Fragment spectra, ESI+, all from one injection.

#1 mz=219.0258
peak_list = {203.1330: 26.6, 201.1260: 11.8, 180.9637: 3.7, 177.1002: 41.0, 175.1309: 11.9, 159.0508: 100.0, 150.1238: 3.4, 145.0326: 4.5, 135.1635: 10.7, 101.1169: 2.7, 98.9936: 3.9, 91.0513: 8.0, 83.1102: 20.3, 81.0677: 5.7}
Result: Reads as inorganic or metal-containing ion. This scan alone may not settle the call. Retention time: 1.9 min.

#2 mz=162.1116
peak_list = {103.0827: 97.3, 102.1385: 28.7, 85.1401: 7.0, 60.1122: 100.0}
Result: Ion formula probably C7H16NO3+. This scan alone may not settle the call. Much of the strong signal is not assigned to this ion. Retention time: 1.9 min.

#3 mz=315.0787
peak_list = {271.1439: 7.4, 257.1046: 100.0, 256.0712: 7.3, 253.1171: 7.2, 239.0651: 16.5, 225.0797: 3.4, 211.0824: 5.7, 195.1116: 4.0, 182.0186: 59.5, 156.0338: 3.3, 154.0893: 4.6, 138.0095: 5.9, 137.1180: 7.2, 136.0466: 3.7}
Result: Ion formula probably C10H16N2NaO8+. This scan alone may not settle the call. Much of the strong signal is not assigned to this ion. Retention time: 1.9 min.

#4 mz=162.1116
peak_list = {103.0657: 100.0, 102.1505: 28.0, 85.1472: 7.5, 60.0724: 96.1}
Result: Ion formula probably C7H16NO3+. This scan alone may not settle the call. Much of the strong signal is not assigned to this ion. Retention time: 1.9 min.

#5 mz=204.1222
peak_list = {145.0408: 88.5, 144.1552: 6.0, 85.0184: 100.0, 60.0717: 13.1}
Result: Ion formula C9H18NO4+; adduct and structure open. This scan alone may not settle the call. Much of the strong signal is not assigned to this ion. Retention time: 2.0 min.

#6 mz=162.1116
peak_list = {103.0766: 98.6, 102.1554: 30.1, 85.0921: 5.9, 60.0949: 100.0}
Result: Ion formula C7H16NO3+; adduct and structure open. This scan alone may not settle the call. Much of the strong signal is not assigned to this ion. Retention time: 2.1 min.

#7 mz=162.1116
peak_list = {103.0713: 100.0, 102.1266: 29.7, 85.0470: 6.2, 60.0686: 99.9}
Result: Ion formula probably C7H16NO3+. This scan alone may not settle the call. Much of the strong signal is not assigned to this ion. Retention time: 2.2 min.

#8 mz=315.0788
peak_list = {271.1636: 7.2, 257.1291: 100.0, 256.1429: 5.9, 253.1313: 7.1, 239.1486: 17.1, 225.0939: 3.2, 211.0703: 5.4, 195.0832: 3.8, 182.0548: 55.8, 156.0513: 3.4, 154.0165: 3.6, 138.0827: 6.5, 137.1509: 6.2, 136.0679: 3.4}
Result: Ion formula probably C10H16N2NaO8+. This scan alone may not settle the call. Much of the strong signal is not assigned to this ion. Retention time: 2.5 min.

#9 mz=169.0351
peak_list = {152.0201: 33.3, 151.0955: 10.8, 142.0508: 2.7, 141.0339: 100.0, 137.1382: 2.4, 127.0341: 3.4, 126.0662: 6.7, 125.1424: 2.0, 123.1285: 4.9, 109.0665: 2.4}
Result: Ion formula probably C5H5N4O3+. This scan alone may not settle the call. Much of the strong signal is not assigned to this ion. Retention time: 2.9 min.

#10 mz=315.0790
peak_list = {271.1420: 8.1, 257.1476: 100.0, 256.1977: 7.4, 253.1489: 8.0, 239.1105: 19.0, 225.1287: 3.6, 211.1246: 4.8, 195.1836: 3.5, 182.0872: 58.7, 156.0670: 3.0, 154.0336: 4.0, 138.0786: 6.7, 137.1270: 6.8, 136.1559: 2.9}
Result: Ion formula probably C10H16N2NaO8+. This scan alone may not settle the call. Much of the strong signal is not assigned to this ion. Retention time: 3.1 min.

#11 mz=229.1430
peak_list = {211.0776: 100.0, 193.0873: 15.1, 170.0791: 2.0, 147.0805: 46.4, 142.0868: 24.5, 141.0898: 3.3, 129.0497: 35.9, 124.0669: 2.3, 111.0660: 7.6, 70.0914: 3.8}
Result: Ion formula probably C12H21O4+. This scan alone may not settle the call. Much of the strong signal is not assigned to this ion. Retention time: 3.1 min.

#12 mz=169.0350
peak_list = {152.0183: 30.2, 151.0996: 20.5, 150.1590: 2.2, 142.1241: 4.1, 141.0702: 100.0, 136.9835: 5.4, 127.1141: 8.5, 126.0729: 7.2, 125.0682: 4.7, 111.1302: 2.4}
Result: Ion formula C5H5N4O3+; adduct and structure open. This scan alone may not settle the call. Much of the strong signal is not assigned to this ion. Retention time: 3.7 min.

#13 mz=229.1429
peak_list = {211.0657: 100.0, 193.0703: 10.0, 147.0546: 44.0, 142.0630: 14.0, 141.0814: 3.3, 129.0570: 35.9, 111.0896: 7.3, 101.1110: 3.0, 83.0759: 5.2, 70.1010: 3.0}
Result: Ion formula probably C12H21O4+. This scan alone may not settle the call. Much of the strong signal is not assigned to this ion. Retention time: 4.1 min.

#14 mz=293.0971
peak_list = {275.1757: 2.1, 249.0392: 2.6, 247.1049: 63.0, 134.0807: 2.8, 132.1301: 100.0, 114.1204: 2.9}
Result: Ion formula probably C10H17N2O8+. This ion alone may not settle the call. Much of the strong signal is not assigned to this ion. Retention time: 4.2 min.

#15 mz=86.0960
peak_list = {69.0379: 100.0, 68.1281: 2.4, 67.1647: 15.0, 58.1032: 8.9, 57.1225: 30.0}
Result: Ion formula C5H12N+; adduct and structure open. This scan alone may not settle the call. Much of the strong signal is not assigned to this ion. Retention time: 4.8 min.

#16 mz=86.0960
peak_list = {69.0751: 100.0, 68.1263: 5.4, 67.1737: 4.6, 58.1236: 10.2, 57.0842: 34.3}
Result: Ion formula probably C5H12N+. This scan alone may not settle the call. Much of the strong signal is not assigned to this ion. Retention time: 4.8 min.

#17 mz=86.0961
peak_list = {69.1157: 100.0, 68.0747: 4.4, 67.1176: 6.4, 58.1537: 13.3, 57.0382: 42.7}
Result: Ion formula probably C5H12N+. This scan alone may not settle the call. Much of the strong signal is not assigned to this ion. Retention time: 4.8 min.

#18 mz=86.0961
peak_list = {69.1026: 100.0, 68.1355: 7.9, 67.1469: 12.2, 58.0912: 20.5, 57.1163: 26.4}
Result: Ion formula probably C5H12N+. This scan alone may not settle the call. Much of the strong signal is not assigned to this ion. Retention time: 4.8 min.

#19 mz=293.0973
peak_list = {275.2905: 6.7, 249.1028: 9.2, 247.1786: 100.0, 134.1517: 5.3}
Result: Ion formula probably C10H17N2O8+. This ion alone may not settle the call. Much of the strong signal is not assigned to this ion. Retention time: 4.8 min.

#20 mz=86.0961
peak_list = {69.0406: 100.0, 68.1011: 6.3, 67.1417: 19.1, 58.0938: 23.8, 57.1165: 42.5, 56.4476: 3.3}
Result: Ion formula probably C5H12N+. This scan alone may not settle the call. Much of the strong signal is not assigned to this ion. Retention time: 4.8 min.

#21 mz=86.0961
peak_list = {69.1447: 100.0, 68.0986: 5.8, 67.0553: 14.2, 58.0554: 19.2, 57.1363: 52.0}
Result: Ion formula probably C5H12N+. This scan alone may not settle the call. Much of the strong signal is not assigned to this ion. Retention time: 4.9 min.

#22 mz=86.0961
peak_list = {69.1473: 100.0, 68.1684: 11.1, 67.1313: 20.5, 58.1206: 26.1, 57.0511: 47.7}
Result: Ion formula probably C5H12N+. This scan alone may not settle the call. Much of the strong signal is not assigned to this ion. Retention time: 4.9 min.

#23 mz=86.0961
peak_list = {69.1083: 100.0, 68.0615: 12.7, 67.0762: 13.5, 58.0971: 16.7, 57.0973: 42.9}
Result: Ion formula probably C5H12N+. This scan alone may not settle the call. Much of the strong signal is not assigned to this ion. Retention time: 4.9 min.

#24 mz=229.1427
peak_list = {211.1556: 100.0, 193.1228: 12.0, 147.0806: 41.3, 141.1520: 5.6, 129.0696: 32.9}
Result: Ion formula probably C12H21O4+. This scan alone may not settle the call. Much of the strong signal is not assigned to this ion. Retention time: 4.9 min.

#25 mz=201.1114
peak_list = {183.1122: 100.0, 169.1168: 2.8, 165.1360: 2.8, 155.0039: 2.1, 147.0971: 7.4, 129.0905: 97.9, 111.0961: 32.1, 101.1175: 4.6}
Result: Ion formula probably C10H17O4+. This scan alone may not settle the call. Much of the strong signal is not assigned to this ion. Retention time: 4.9 min.

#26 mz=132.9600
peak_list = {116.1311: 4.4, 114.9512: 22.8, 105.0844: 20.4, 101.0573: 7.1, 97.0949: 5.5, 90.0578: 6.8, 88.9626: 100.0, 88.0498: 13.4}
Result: Reads as inorganic or metal-containing ion. This scan alone may not settle the call. Retention time: 5.4 min.

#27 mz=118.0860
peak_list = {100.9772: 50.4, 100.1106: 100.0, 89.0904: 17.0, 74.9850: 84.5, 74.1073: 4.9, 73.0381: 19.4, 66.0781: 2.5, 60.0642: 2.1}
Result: Ion formula probably C5H12NO2+. Much of the strong signal is not assigned to this ion. Retention time: 5.7 min.

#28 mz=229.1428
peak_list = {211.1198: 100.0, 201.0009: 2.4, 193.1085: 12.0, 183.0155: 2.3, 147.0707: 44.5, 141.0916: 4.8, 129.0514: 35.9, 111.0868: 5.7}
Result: Ion formula probably C12H21O4+. This scan alone may not settle the call. Much of the strong signal is not assigned to this ion. Retention time: 5.7 min.

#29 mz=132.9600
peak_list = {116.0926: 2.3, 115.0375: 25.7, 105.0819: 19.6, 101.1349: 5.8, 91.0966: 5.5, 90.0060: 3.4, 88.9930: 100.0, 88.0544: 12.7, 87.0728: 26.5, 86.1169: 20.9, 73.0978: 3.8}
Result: Reads as inorganic or metal-containing ion. This scan alone may not settle the call. Retention time: 5.9 min.

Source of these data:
Species: Homo sapiens
Mass spectrometer: LTQ Orbitrap Velos (Thermo Scientific)
Run details: material: maternal plasma
Dataset: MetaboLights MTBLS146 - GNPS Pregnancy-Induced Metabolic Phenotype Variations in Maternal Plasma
